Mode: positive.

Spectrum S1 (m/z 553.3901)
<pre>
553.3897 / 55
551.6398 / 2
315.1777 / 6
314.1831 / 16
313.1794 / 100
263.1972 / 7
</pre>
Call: Likely formula C30H58O5S ([M+Na]+, ion C30H58NaO5S+). Estimated probability 0.71. RT = 10.7 min.
Peak assignments: 553.3897 C30H58NaO5S+ (precursor); 313.1794 C15H30NaO3S+; 263.1972 C15H28NaO2+
Ranked candidates for C30H58O5S [M+Na]+: 37% Didodecyl 3,3'-sulphinylbispropionate, CCCCCCCCCCCCOC(=O)CC[S+]([O-])CCC(=O)OCCCCCCCCCCCC; 63% other

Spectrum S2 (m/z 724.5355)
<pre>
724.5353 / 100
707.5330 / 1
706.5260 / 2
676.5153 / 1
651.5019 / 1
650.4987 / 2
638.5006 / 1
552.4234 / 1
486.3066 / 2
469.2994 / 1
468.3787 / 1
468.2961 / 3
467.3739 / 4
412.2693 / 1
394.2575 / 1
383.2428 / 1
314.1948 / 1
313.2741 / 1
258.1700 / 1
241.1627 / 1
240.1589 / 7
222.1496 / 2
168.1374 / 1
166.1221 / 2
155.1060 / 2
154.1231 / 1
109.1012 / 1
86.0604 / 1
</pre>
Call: Formula candidates: C41H74NO9+ (96% of fragment height). The first would be C41H73NO9 as [M+H]+. If C41H74NO9+: fragments: 706.5260 C41H72NO8+, 676.5153 C40H70NO7+, 650.4987 C38H68NO7+, 638.5006 C37H68NO7+, 552.4234 C32H58NO6+, 486.3066 C25H44NO8+, 468.2961 C25H42NO7+, 467.3739 C28H51O5+, 412.2693 C22H38NO6+, 394.2575 C22H36NO5+, 383.2428 C21H35O6+, 314.1948 C16H28NO5+, 313.2741 C19H37O3+, 258.1700 C13H24NO4+, 240.1589 C13H22NO3+, 222.1496 C13H20NO2+, 168.1374 C10H18NO+, 166.1221 C10H16NO+, 155.1060 C9H15O2+, 154.1231 C9H16NO+, 109.1012 C8H13+, 86.0604 C4H8NO+. Neutral losses: H2O to 706.5260. RT = 10.8 min

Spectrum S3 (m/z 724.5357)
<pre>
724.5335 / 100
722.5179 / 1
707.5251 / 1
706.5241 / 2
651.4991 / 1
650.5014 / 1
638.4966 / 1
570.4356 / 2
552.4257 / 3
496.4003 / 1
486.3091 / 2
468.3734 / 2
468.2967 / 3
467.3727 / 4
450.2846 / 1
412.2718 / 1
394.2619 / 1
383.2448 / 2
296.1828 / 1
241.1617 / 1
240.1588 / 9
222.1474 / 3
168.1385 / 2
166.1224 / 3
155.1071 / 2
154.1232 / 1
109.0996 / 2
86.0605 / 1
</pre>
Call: Neutral losses: H2O to 706.5241. By mass alone: 168.1385 C10H18NO+, 155.1071 C9H15O2+, 154.1232 C9H16NO+, 86.0605 C4H8NO+. RT = 10.7 min

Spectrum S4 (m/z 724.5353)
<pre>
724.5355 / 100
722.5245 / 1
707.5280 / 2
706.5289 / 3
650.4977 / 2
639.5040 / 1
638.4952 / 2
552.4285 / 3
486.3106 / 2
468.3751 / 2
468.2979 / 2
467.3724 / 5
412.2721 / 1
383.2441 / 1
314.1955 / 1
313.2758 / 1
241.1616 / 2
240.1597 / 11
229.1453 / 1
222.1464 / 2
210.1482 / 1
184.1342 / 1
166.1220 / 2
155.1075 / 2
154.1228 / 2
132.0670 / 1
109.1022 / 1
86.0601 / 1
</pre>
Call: Formula candidates: C41H74NO9+ (82% of fragment height). The first would be C41H73NO9 as [M+H]+. If C41H74NO9+: assigned ions: 706.5289 C41H72NO8+, 650.4977 C38H68NO7+, 638.4952 C37H68NO7+, 552.4285 C32H58NO6+, 468.2979 C25H42NO7+, 467.3724 C28H51O5+, 383.2441 C21H35O6+, 314.1955 C16H28NO5+, 240.1597 C13H22NO3+, 210.1482 C12H20NO2+, 184.1342 C10H18NO2+, 166.1220 C10H16NO+, 155.1075 C9H15O2+, 154.1228 C9H16NO+, 86.0601 C4H8NO+. RT = 10.6 min

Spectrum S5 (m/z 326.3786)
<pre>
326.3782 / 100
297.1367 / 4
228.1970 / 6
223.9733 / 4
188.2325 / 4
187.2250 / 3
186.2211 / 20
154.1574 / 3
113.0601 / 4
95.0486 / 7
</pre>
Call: [M]+ of C22H48N; a weak lead is Didecyl-dimethylammonium, CCCCCCCCCC[N+](C)(C)CCCCCCCCCC or something close to it. RT = 10.6 min

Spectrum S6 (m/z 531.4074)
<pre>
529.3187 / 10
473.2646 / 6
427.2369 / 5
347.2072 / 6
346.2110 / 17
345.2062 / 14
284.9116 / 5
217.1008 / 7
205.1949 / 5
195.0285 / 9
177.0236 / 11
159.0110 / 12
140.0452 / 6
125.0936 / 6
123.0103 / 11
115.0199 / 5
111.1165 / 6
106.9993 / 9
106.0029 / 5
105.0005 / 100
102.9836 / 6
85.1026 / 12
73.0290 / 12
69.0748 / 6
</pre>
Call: [M+H]+ of C30H58O5S; a weak lead is CCCCCCCCCCCCOC(=O)CCSCCC(=O)OCCCCCCC(O)CCCCC or something close to it. A better scan would help confirm this. Estimated probability 0.69. RT = 10.8 min.
Peak assignments: 205.1949 C15H25+; 159.0110 C6H7O3S+; 123.0103 C3H7O3S+; 111.1165 C8H15+; 105.0005 C3H5O2S+; 102.9836 C3H3O2S+; 73.0290 C3H5O2+
Ranked candidates for C30H58O5S [M+H]+: 19% Didodecyl 3,3'-sulphinylbispropionate, CCCCCCCCCCCCOC(=O)CC[S+]([O-])CCC(=O)OCCCCCCCCCCCC; 12% CCCCCCCCCCCCOC(=O)CCSCCC(=O)OCCCCCCC(O)CCCCC; 69% other

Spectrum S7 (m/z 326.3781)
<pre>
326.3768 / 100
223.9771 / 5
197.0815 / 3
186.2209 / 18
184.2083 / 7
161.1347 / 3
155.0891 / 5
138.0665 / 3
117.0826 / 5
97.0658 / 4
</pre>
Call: [M]+ of C22H48N; a weak lead is Didecyl-dimethylammonium, CCCCCCCCCC[N+](C)(C)CCCCCCCCCC or something close to it. RT = 10.6 min

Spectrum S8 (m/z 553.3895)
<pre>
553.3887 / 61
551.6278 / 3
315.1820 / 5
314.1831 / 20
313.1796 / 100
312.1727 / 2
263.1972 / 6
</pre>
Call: Likely formula C30H58O5S ([M+Na]+, ion C30H58NaO5S+). Estimated probability 0.71. RT = 10.8 min.
Peak assignments: 553.3887 C30H58NaO5S+ (precursor); 313.1796 C15H30NaO3S+; 263.1972 C15H28NaO2+
Ranked candidates for C30H58O5S [M+Na]+: 37% Didodecyl 3,3'-sulphinylbispropionate, CCCCCCCCCCCCOC(=O)CC[S+]([O-])CCC(=O)OCCCCCCCCCCCC; 63% other

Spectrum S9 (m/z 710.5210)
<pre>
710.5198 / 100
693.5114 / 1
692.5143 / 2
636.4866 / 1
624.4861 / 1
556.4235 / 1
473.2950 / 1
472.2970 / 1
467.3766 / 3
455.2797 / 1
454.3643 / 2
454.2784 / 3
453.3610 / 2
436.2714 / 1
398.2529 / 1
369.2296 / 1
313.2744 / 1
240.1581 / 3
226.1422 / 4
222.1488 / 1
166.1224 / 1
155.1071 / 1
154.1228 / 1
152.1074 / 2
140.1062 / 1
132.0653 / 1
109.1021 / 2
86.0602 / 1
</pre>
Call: By mass alone: 155.1071 C9H15O2+, 154.1228 C9H16NO+, 152.1074 C9H14NO+, 132.0653 C5H10NO3+, 109.1021 C8H13+, 86.0602 C4H8NO+. RT = 10.6 min

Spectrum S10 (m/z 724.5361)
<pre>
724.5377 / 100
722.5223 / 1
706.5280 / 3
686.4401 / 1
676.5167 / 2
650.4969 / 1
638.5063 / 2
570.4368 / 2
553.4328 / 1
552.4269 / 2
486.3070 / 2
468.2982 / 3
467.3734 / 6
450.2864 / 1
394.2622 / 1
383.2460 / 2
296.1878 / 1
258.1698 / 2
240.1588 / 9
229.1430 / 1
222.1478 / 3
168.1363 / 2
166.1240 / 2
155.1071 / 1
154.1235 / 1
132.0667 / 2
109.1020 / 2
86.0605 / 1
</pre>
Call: Neutral losses: H2O to 706.5280. By mass alone: 155.1071 C9H15O2+, 154.1235 C9H16NO+, 109.1020 C8H13+, 86.0605 C4H8NO+. RT = 10.6 min

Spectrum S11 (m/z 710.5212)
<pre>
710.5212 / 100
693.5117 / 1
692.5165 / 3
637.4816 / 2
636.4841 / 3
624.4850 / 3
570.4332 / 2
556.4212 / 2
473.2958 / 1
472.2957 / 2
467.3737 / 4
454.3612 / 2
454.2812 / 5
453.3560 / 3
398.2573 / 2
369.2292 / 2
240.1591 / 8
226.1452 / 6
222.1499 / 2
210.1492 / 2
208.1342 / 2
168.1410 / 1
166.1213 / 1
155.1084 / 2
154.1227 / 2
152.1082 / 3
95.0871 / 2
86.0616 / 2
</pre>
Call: Not annotated. RT = 10.6 min

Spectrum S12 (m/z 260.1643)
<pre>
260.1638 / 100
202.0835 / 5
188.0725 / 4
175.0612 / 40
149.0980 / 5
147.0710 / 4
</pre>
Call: Composition C16H22NO2+; not identified further. A better scan would help confirm this. RT = 10.5 min

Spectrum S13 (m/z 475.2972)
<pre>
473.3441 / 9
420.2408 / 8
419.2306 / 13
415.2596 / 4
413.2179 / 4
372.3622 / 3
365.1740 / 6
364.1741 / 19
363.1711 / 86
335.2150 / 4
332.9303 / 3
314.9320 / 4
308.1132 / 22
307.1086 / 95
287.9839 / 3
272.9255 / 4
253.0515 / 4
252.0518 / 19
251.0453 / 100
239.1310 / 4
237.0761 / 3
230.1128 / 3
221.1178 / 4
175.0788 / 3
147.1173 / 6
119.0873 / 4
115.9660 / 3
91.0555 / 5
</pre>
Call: Likely formula C28H43O4P ([M+H]+, ion C28H44O4P+). Class: Organic phosphoric acids and derivatives. Estimated probability 0.88. RT = 10.5 min.
Peak assignments: 363.1711 C20H28O4P+; 307.1086 C16H20O4P+; 251.0453 C12H12O4P+; 147.1173 C11H15+
Ranked candidates for C28H43O4P [M+H]+: 30% bis(2,4-ditert-butylphenyl) hydrogen phosphate, CC(C)(C)c1ccc(OP(=O)(O)Oc2ccc(C(C)(C)C)cc2C(C)(C)C)c(C(C)(C)C)c1; 7% bis(2,6-ditert-butylphenyl) hydrogen phosphate, CC(C)(C)c1cccc(C(C)(C)C)c1OP(=O)(O)Oc1c(C(C)(C)C)cccc1C(C)(C)C; 4% CC(C)(C)CC(C)(C)c1ccc(OP(=O)(O)Oc2ccc(C(C)(C)CC(C)(C)C)cc2)cc1; 3% bis(3,5-ditert-butylphenyl) hydrogen phosphate, CC(C)(C)c1cc(OP(=O)(O)Oc2cc(C(C)(C)C)cc(C(C)(C)C)c2)cc(C(C)(C)C)c1; 56% other

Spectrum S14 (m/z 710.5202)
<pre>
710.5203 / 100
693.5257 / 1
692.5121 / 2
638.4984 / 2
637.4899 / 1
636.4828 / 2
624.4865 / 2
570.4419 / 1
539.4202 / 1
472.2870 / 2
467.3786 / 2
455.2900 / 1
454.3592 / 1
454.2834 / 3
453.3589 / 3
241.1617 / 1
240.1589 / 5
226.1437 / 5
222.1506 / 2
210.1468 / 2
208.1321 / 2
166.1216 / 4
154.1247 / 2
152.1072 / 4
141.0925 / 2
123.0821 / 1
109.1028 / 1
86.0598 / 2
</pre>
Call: Neutral losses: H2O to 692.5121. By mass alone: 152.1072 C9H14NO+, 86.0598 C4H8NO+. RT = 10.6 min

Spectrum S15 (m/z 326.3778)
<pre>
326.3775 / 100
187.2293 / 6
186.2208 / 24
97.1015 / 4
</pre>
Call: [M]+ of C22H48N; a weak lead is Didecyl-dimethylammonium, CCCCCCCCCC[N+](C)(C)CCCCCCCCCC or something close to it. Class: Organonitrogen compounds. Estimated probability 0.68. RT = 10.7 min.
Peak assignments: 326.3775 C22H48N+ (precursor); 186.2208 C12H28N+; 97.1015 C7H13+
Ranked candidates for C22H48N [M]+: 68% Didecyl-dimethylammonium, CCCCCCCCCC[N+](C)(C)CCCCCCCCCC; 32% other

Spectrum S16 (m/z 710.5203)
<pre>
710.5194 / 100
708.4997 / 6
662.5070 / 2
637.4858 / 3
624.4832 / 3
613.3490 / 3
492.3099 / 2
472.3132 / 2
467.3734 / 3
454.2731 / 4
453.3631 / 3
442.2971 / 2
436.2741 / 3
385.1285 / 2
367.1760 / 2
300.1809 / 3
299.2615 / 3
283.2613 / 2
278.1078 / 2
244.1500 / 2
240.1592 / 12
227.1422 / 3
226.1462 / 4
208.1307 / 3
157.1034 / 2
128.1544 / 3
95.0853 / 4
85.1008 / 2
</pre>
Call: By mass alone: 95.0853 C7H11+, 85.1008 C6H13+. RT = 10.5 min

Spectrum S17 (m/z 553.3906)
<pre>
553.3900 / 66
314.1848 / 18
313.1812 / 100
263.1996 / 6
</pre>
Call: Likely formula C30H58O5S ([M+Na]+, ion C30H58NaO5S+). Estimated probability 0.71. RT = 10.8 min.
Ranked candidates for C30H58O5S [M+Na]+: 37% Didodecyl 3,3'-sulphinylbispropionate, CCCCCCCCCCCCOC(=O)CC[S+]([O-])CCC(=O)OCCCCCCCCCCCC; 63% other

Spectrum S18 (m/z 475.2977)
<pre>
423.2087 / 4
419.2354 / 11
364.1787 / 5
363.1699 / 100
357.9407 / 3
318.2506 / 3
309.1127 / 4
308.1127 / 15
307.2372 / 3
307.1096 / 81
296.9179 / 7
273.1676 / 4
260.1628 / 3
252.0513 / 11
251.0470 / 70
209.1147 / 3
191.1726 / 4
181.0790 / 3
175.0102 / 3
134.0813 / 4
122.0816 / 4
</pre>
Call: Likely formula C28H43O4P ([M+H]+, ion C28H44O4P+). Class: Organic phosphoric acids and derivatives. Estimated probability 0.89. RT = 10.6 min.
Peak assignments: 419.2354 C24H36O4P+ loss of C4H8; 363.1699 C20H28O4P+; 307.1096 C16H20O4P+; 251.0470 C12H12O4P+
Ranked candidates for C28H43O4P [M+H]+: 30% bis(2,4-ditert-butylphenyl) hydrogen phosphate, CC(C)(C)c1ccc(OP(=O)(O)Oc2ccc(C(C)(C)C)cc2C(C)(C)C)c(C(C)(C)C)c1; 7% bis(2,6-ditert-butylphenyl) hydrogen phosphate, CC(C)(C)c1cccc(C(C)(C)C)c1OP(=O)(O)Oc1c(C(C)(C)C)cccc1C(C)(C)C; 4% CC(C)(C)CC(C)(C)c1ccc(OP(=O)(O)Oc2ccc(C(C)(C)CC(C)(C)C)cc2)cc1; 3% bis(3,5-ditert-butylphenyl) hydrogen phosphate, CC(C)(C)c1cc(OP(=O)(O)Oc2cc(C(C)(C)C)cc(C(C)(C)C)c2)cc(C(C)(C)C)c1; 56% other

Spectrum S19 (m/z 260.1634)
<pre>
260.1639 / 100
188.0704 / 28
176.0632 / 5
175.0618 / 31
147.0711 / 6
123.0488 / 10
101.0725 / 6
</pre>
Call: [M+H]+ of C16H21NO2; best candidate, uncertain: 2-heptyl-3-hydroxy-4(1H)-Quinolone, CCCCCCCc1nc2ccccc2c(O)c1O. Class: Quinolines and derivatives. Estimated probability 0.62. RT = 10.6 min.
Peak assignments: 260.1639 C16H22NO2+ (precursor); 188.0704 C11H10NO2+ loss of C5H12; 175.0618 C10H9NO2+•
Ranked candidates for C16H21NO2 [M+H]+: 62% 2-heptyl-3-hydroxy-4(1H)-Quinolone, CCCCCCCc1nc2ccccc2c(O)c1O; 5% 2-heptan-2-yl-3-hydroxy-1H-quinolin-4-one, CCCCCC(C)c1[nH]c2ccccc2c(=O)c1O; 33% other

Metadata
MS platform: impact
Preparation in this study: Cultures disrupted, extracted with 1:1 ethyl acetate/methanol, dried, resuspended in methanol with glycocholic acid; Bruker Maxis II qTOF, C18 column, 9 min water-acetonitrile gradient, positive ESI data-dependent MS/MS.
This injection: setting: static 24-well plate, 37 C; medium: Soothill artificial sputum medium; run type: medium control; time: 72 h
Dataset: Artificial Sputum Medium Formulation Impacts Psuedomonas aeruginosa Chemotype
Tags: artificial sputum medium, ASM, Biofilm
MassIVE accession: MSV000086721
